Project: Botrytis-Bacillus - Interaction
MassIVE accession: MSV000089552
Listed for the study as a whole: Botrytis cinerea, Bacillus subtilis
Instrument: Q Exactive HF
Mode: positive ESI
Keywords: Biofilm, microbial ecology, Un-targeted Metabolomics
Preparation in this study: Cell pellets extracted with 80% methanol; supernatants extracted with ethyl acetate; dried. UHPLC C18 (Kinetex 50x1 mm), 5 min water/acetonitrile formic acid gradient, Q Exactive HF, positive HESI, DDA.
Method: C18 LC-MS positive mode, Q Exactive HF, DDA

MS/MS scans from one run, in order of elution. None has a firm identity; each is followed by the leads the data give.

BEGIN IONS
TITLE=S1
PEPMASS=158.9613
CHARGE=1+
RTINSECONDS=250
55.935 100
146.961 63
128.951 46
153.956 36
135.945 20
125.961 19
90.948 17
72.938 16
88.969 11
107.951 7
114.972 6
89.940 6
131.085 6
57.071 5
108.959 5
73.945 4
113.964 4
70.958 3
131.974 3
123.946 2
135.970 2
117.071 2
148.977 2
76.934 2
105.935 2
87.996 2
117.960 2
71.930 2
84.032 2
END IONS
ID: Likely inorganic or metal-containing ion. Confidence 0.80.

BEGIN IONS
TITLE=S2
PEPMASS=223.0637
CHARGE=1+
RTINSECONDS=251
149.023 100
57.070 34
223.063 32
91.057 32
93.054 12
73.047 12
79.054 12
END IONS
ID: Low-mass fragments fit 93.054 C3H9O3+, 79.054 C6H7+, 57.070 C4H9+.

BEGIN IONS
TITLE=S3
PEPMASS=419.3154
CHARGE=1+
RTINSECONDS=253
71.086 100 C5H11+
149.023 88 C8H5O3+
57.071 52 C4H9+
85.102 46 C6H13+
335.297 5
215.930 4
125.101 4
75.972 4
303.312 4
321.290 4
END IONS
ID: C26H43O4+; most likely C26H42O4 as [M+H]+. No structure assigned. Confidence 0.97.
Chance of each structure for C26H42O4 [M+H]+: Diisononyl phthalate, CC(C)CCCCCCOC(=O)c1ccccc1C(=O)OCCCCCCC(C)C 0.30 | Bis(3,5,5-trimethylhexyl) phthalate, CC(CCOC(=O)c1ccccc1C(=O)OCCC(C)CC(C)(C)C)CC(C)(C)C 0.05 | bis(2,4-dimethylheptyl) benzene-1,2-dicarboxylate, CCCC(C)CC(C)COC(=O)c1ccccc1C(=O)OCC(C)CC(C)CCC 0.03 | none of these 0.62
